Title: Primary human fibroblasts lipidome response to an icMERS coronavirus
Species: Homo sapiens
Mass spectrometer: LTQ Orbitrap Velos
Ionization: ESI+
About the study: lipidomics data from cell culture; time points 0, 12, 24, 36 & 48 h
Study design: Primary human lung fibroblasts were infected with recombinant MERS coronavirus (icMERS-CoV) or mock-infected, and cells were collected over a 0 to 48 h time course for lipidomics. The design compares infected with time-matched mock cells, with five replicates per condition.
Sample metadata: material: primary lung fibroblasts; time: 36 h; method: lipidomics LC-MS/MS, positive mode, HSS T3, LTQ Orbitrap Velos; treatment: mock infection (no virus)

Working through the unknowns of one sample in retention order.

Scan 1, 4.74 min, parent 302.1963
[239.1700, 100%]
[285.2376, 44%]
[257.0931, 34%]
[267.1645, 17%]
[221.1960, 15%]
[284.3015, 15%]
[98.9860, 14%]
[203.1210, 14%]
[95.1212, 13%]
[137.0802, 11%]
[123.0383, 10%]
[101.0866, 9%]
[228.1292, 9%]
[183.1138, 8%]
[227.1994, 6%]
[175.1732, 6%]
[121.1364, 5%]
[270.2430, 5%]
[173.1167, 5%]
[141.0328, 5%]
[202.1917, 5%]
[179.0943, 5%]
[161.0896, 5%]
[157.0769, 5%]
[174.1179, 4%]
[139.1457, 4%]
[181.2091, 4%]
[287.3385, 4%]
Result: Best ion formula, uncertain: C15H28NO5+. Some main peaks are unassigned, so the spectrum may be mixed.

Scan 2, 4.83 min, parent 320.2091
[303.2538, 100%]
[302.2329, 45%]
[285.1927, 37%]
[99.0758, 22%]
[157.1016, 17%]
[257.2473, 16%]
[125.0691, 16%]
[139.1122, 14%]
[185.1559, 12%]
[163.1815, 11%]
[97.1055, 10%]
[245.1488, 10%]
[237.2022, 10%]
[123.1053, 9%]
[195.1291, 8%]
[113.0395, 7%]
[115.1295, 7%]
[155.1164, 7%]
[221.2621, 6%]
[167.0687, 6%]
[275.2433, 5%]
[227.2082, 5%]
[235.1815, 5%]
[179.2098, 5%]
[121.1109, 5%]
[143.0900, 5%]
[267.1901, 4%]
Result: Fragments with one fitting formula: 157.1016 C12H13+, 139.1122 C9H15O+. No confident formula. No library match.

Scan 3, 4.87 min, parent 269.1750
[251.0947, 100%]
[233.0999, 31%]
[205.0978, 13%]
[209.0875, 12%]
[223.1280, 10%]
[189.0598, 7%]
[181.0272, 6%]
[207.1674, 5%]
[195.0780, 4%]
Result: Composition C15H25O4+; not identified further. A better scan would help confirm this. Some main peaks are unassigned, so the spectrum may be mixed.

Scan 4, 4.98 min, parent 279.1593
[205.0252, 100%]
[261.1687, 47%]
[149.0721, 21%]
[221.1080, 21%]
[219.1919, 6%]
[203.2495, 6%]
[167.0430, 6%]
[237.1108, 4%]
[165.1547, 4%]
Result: Composition C16H23O4+; not identified further. A better scan would help confirm this. Some main peaks are unassigned, so the spectrum may be mixed.

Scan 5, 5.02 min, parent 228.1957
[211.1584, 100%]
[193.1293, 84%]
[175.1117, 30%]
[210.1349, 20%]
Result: Composition C13H26NO2+; not identified further. A better scan would help confirm this. Some main peaks are unassigned, so the spectrum may be mixed.

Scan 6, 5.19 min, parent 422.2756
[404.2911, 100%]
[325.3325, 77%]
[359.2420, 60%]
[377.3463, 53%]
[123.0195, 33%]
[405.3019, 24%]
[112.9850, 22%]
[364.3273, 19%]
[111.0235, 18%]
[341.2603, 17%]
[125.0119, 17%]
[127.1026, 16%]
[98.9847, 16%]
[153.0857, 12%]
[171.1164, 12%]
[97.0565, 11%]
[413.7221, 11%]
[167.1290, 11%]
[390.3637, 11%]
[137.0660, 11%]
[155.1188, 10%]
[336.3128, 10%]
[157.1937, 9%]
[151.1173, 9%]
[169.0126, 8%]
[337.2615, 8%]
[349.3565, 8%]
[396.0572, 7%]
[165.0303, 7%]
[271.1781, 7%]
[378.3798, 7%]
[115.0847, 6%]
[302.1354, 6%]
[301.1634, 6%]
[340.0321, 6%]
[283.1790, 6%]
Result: Fragments with one fitting formula: 171.1164 C13H15+, 167.1290 C8H15N4+. No confident formula. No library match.

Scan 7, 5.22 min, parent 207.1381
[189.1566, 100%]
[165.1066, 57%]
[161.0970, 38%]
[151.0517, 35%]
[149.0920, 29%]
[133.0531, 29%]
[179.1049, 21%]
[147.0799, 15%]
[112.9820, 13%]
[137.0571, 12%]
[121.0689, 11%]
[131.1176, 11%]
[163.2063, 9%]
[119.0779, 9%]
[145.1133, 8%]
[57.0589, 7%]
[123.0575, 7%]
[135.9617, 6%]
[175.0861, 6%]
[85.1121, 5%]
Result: Best ion formula, uncertain: C13H19O2+. Some main peaks are unassigned, so the spectrum may be mixed.

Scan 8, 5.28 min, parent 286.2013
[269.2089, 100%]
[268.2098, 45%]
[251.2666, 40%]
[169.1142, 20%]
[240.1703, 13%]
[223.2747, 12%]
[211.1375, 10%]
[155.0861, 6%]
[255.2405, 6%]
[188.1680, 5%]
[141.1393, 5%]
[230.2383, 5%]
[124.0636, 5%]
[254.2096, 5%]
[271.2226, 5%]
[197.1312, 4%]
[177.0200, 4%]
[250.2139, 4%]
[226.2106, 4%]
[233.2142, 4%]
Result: Best ion formula, uncertain: C15H28NO4+. This spectrum alone may not be enough to confirm it. Some main peaks are unassigned, so the spectrum may be mixed.

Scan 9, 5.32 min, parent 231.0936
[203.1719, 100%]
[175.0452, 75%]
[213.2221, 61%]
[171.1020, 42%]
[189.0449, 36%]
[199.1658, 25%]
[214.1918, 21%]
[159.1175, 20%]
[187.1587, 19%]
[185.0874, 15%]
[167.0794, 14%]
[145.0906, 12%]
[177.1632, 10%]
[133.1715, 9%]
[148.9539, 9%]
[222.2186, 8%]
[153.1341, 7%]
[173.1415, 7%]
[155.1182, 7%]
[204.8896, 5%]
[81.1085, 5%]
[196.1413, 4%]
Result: Neutral losses: CH2O2 to 185.0874. Fragments with one fitting formula: 171.1020 C9H15O3+. No confident formula. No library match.

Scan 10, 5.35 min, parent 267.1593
[267.1577, 100%] <C15H23O4+ precursor>
[209.1173, 22%] <C12H17O3+>
[224.9791, 8%]
[169.0861, 8%] <C9H13O3+>
[221.1533, 7%] <C14H21O2+>
[123.0804, 7%] <C8H11O+>
[249.1474, 7%] <C15H21O3+>
[140.1069, 6%]
[227.9254, 5%]
[113.0595, 4%] <C6H9O2+>
[119.0491, 3%] <C8H7O+>
[139.0753, 3%] <C8H11O2+>
[207.1409, 3%]
[231.1381, 3%] <C15H19O2+>
[203.1426, 3%] <C14H19O+>
[237.9193, 3%]
[125.0963, 3%] <C8H13O+>
[121.1009, 3%] <C9H13+>
[193.1226, 3%] <C12H17O2+>
[163.1116, 3%] <C11H15O+>
[249.1845, 3%]
[225.1487, 3%] <C13H21O3+>
[137.0965, 2%] <C9H13O+>
[165.0900, 2%] <C10H13O2+>
[197.0804, 2%] <C10H13O4+>
[151.1114, 2%] <C10H15O+>
[151.0745, 2%] <C9H11O2+>
[140.1438, 2%]
[211.0954, 2%]
[195.1002, 2%]
[109.0647, 2%] <C7H9O+>
[183.0641, 2%]
[127.0757, 2%] <C7H11O2+>
[167.1065, 2%] <C10H15O2+>
[161.1310, 1%]
[136.0623, 1%]
Result: Ion C15H23O4+, likely [M+H]+ of C15H22O4; structure open. Estimated probability 0.82.

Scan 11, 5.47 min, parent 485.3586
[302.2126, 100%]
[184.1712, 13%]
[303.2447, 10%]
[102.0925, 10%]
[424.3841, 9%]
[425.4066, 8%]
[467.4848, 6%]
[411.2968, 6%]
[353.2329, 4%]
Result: Composition C26H49N2O6+; not identified further. A better scan would help confirm this. Some main peaks are unassigned, so the spectrum may be mixed.

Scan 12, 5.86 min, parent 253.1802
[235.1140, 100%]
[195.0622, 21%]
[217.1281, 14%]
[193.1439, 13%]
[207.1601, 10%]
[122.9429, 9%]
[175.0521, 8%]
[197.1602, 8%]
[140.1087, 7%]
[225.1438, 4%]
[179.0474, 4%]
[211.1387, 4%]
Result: Best ion formula, uncertain: C15H25O3+. A better scan would help confirm this. Some main peaks are unassigned, so the spectrum may be mixed.

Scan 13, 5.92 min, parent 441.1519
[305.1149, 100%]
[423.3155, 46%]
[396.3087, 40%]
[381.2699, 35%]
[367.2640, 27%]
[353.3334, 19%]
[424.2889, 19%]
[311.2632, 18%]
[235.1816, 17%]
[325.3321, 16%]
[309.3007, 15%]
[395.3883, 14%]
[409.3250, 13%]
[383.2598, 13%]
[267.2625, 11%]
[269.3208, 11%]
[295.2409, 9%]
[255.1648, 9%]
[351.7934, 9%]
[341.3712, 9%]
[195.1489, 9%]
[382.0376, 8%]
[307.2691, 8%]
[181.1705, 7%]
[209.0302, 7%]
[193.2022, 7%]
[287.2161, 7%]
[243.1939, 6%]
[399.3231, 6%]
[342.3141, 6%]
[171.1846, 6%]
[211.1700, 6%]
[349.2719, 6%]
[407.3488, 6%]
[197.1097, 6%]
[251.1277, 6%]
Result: Composition C22H26NaO8+; not identified further. A better scan would help confirm this.

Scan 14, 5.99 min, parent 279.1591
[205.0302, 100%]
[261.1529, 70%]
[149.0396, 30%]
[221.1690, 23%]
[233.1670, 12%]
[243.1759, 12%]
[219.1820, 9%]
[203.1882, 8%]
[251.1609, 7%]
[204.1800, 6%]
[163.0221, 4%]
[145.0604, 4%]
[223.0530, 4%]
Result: Best ion formula, uncertain: C16H23O4+. Some main peaks are unassigned, so the spectrum may be mixed.

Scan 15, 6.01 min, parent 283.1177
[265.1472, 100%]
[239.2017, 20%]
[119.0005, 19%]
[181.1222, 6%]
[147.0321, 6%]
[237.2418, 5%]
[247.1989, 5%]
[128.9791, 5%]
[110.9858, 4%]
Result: Best ion formula, uncertain: C14H19O6+. A better scan would help confirm this. Some main peaks are unassigned, so the spectrum may be mixed.

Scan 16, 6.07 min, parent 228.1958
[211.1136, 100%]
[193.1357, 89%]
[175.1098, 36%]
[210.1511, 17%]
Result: Best ion formula, uncertain: C13H26NO2+. Some main peaks are unassigned, so the spectrum may be mixed.
